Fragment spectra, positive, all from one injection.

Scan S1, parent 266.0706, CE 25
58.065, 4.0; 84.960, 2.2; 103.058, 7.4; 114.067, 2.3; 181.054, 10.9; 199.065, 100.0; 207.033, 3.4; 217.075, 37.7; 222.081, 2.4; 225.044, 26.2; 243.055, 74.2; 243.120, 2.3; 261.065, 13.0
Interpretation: Reads as metal adduct ion. Estimated probability 0.73.

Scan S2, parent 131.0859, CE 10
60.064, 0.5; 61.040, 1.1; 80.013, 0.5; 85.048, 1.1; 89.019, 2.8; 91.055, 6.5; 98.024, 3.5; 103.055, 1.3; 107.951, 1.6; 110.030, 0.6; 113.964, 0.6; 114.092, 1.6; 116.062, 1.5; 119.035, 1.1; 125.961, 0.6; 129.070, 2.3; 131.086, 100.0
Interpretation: Ion formula C10H11+; adduct and structure open. A better scan would help confirm this.

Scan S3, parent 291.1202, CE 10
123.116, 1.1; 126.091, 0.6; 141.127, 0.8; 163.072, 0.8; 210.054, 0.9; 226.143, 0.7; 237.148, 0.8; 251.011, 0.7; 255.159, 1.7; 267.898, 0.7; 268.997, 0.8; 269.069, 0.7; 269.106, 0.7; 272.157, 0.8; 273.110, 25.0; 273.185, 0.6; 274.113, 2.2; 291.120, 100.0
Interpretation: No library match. No confident formula. Losses from the precursor: H2O to 273.110.

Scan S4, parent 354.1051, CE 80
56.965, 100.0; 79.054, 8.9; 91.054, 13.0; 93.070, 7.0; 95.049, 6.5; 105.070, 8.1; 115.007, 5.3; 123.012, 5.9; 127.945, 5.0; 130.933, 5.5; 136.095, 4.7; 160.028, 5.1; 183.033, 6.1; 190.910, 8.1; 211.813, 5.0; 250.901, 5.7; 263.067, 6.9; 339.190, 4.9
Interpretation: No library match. No confident formula. Fragments with one fitting formula: 105.070 C8H9+, 95.049 C6H7O+, 93.070 C7H9+, 91.054 C7H7+, 79.054 C6H7+.

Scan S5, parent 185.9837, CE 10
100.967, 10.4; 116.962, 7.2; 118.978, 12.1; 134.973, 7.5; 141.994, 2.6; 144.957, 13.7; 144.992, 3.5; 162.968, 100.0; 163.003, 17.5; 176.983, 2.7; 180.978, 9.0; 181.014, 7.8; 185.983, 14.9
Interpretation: Reads as inorganic or metal-containing ion. Estimated probability 0.80.

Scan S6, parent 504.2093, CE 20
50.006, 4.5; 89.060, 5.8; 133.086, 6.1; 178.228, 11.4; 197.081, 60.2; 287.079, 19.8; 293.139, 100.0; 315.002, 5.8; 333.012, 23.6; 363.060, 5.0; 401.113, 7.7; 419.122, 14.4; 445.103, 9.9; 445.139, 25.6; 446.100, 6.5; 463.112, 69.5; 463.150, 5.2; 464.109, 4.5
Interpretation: Best ion formula, uncertain: C22H34NO12+. A better scan would help confirm this.

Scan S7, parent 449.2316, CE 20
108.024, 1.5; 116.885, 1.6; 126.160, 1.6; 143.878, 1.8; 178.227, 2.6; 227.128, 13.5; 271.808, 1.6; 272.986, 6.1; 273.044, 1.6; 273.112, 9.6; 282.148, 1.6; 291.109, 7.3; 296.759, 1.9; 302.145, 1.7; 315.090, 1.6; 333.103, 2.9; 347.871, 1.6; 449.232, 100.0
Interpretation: Best ion formula, uncertain: C20H37N2O7S+. A better scan would help confirm this.

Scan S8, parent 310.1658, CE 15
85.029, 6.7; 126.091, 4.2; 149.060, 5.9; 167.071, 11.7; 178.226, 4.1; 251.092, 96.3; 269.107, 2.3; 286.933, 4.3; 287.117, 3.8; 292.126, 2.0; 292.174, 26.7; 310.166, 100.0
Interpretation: Best ion formula, uncertain: C16H24NO5+. This ion alone may not settle the call. Estimated probability 0.62.
Peaks: 310.166: precursor | 251.092: C13H15O5+ | 167.071: C9H11O3+ | 149.060: C9H9O2+ | 126.091: C7H12NO+ | 85.029: C4H5O2+

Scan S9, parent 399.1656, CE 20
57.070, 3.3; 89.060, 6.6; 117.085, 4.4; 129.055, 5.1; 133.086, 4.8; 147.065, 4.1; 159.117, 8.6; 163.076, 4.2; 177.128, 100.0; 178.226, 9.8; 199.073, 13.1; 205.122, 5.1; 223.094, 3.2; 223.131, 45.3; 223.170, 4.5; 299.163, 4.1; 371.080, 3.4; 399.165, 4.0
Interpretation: Likely formula C19H26O9 ([M+H]+, ion C19H27O9+). Estimated probability 0.90.
Peaks: 399.165: precursor | 223.170: C14H23O2+ | 205.122: C13H17O2+ | 177.128: C12H17O+ | 163.076: C10H11O2+ | 159.117: C12H15+ | 147.065: C6H11O4+ | 133.086: C6H13O3+ | 129.055: C6H9O3+ | 89.060: C4H9O2+

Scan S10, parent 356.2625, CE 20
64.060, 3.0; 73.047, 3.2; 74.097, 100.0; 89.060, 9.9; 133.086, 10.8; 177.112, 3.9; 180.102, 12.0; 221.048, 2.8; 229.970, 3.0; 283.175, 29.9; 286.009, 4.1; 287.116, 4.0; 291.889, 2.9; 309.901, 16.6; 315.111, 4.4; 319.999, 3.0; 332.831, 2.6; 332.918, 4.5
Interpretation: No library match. Tentative formulas, best first: C20H38NO2S+ (33% of fragment height). Fragments with one fitting formula: 133.086 C6H13O3+, 89.060 C4H9O2+, 74.097 C4H12N+.

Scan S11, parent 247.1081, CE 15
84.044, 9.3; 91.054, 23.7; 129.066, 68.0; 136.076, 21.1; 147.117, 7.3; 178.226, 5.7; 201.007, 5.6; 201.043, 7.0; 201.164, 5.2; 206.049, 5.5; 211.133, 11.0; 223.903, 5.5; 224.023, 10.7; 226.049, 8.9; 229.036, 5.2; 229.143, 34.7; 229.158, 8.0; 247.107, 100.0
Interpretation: Tentatively Antineoplaston A10, O=C1CCC(NC(=O)Cc2ccccc2)C(=O)N1 (C13H14N2O3, [M+H]+). Estimated probability 0.62.
Peaks: 247.107: precursor | 201.043: C11H7NO3+• | 147.117: C11H15+ | 136.076: C8H10NO+ | 129.066: C5H9N2O2+ | 91.054: C7H7+ | 84.044: C4H6NO+
Candidates, with the chance of each: 0.62 Antineoplaston A10, O=C1CCC(NC(=O)Cc2ccccc2)C(=O)N1 as [M+H]+ | 0.14 Phenylacetylglutamine, NC(=O)CCC(NC(=O)Cc1ccccc1)C(=O)O as [M+H-H2O]+ | 0.24 something else

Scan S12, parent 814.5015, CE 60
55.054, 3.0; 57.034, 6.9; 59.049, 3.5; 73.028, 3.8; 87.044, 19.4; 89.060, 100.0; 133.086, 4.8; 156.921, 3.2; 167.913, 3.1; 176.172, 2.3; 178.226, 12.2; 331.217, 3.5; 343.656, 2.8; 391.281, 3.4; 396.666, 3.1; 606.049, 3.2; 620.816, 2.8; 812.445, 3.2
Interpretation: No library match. No confident formula. Fragments with one fitting formula: 89.060 C4H9O2+, 87.044 C4H7O2+, 57.034 C3H5O+.

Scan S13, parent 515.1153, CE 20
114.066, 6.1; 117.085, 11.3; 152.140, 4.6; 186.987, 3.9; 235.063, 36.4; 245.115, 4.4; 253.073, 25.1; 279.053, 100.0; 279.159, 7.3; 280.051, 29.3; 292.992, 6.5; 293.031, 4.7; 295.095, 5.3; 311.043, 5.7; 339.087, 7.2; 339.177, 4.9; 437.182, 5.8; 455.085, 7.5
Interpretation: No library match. Tentative formulas, best first: C17H25N4NaO11P+ (80% of fragment height). Top candidate: [M+Na]+ of C17H25N4O11P. Assuming C17H25N4NaO11P+: peaks explained: 311.043 C12H12N2O6P+, 114.066 C4H8N3O+.

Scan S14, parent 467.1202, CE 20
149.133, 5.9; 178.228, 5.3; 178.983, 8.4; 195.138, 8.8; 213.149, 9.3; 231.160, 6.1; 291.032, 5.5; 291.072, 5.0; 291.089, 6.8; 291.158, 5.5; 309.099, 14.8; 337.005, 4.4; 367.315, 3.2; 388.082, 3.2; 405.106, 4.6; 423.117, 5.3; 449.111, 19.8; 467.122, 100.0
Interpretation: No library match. Tentative formulas, best first: C20H21F2N4O5S+ (78% of fragment height). Losses from the precursor: H2O to 449.111. Fragments with one fitting formula: 149.133 C11H17+.

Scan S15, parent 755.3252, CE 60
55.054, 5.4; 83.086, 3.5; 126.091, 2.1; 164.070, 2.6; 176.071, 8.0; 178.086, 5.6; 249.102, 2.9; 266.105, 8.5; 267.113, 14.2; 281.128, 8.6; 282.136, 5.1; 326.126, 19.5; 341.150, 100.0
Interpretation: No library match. No confident formula. Fragments with one fitting formula: 55.054 C4H7+.

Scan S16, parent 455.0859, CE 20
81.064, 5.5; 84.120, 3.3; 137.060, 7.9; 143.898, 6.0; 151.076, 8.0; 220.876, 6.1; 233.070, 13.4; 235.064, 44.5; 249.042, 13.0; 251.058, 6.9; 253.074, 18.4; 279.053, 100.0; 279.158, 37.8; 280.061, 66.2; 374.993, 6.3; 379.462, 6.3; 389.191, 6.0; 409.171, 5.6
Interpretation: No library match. No confident formula. Losses from the precursor: C6H8O6 to 279.053. Fragments with one fitting formula: 151.076 C9H11O2+.

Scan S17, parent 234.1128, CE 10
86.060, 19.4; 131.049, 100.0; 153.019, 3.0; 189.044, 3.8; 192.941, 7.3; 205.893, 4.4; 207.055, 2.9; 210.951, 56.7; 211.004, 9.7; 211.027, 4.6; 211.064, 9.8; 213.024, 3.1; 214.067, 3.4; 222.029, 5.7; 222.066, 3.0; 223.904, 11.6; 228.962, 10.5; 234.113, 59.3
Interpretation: Likely formula C13H15NO3 ([M+H]+, ion C13H16NO3+). Estimated probability 0.79.
Peaks: 234.113: precursor | 131.049: C9H7O+ | 86.060: C4H8NO+
Candidates for C13H15NO3 [M+H]+, with the chance of each: 0.14 4-[[(E)-3-phenylprop-2-enoyl]amino]butanoic acid, O=C(O)CCCNC(=O)C=Cc1ccccc1 (in silico) | 0.86 something else

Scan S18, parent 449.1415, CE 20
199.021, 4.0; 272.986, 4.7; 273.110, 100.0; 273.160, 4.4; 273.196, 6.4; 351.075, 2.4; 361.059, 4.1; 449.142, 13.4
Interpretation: Best ion formula, uncertain: C20H26NaO10+. Estimated probability 0.52.
Peaks: 449.142: precursor | 273.110: C14H18NaO4+ | 272.986: C7H6NaO10+ | 199.021: C6H8NaO6+

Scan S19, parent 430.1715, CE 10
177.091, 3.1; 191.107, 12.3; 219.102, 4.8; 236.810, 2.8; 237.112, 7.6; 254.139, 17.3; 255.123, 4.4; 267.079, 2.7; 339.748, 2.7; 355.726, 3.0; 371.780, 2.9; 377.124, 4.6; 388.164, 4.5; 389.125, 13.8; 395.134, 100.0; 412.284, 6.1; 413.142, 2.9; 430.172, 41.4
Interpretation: Likely formula C19H24O10 ([M+NH4]+, ion C19H28NO10+). A better scan would help confirm this. Estimated probability 0.92.
Peaks: 430.172: precursor | 395.134: C19H23O9+ | 377.124: C19H21O8+ | 255.123: C13H19O5+ | 254.139: C13H20NO4+ | 237.112: C13H17O4+ | 219.102: C13H15O3+ | 191.107: C12H15O2+
Candidates for C19H24O10 [M+NH4]+, with the chance of each: 0.10 CC(Cc1ccc(C(C)C(=O)OC2OC(C(=O)O)C(O)C(O)C2O)cc1)C(=O)O | 0.04 CC(Cc1ccc(C(C)C(=O)O)cc1)C(=O)OC1OC(C(=O)O)C(O)C(O)C1O (in silico) | 0.86 something else

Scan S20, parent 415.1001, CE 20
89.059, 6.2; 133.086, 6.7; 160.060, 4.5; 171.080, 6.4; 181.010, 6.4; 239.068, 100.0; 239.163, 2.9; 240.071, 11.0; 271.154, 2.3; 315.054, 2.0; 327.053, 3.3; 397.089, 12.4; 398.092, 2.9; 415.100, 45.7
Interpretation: Best ion formula, uncertain: C19H20NaO9+. Estimated probability 0.69.
Peaks: 415.100: precursor | 397.089: C19H18NaO8+ | 239.068: C13H12NaO3+ | 181.010: C6H6NaO5+ | 171.080: C12H11O+ | 133.086: C6H13O3+ | 89.059: C4H9O2+

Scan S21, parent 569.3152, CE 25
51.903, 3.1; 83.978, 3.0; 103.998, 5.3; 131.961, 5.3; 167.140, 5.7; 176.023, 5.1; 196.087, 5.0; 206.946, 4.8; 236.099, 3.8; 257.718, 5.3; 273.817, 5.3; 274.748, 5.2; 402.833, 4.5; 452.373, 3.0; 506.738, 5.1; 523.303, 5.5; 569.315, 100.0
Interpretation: Ion formula C24H50NaO13+; adduct and structure open. This ion alone may not settle the call.

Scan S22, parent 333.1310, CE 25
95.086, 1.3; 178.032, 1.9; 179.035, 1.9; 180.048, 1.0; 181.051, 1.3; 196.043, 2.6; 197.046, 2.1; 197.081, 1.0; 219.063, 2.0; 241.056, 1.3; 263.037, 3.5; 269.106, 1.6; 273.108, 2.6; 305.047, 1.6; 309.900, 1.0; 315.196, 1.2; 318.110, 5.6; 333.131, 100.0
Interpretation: Likely formula C16H22O6 ([M+Na]+, ion C16H22NaO6+).

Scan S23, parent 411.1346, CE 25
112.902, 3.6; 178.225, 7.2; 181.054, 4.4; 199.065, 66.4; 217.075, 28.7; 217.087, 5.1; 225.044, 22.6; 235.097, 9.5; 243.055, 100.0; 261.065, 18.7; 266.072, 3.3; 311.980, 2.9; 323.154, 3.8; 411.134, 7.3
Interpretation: Reads as metal adduct ion. Estimated probability 0.69.

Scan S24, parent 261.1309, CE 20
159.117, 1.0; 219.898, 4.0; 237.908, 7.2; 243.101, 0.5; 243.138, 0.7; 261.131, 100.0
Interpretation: Best ion formula, uncertain: C10H22NaO6+. This ion alone may not settle the call.

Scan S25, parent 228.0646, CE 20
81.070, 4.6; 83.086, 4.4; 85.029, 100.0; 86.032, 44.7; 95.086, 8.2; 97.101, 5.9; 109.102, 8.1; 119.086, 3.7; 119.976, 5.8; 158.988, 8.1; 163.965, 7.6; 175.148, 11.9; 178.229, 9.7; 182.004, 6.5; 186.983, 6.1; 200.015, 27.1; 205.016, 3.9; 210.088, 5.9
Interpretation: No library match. No confident formula. Fragments with one fitting formula: 85.029 C4H5O2+.

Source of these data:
Source given for the study: Homo sapiens
Project: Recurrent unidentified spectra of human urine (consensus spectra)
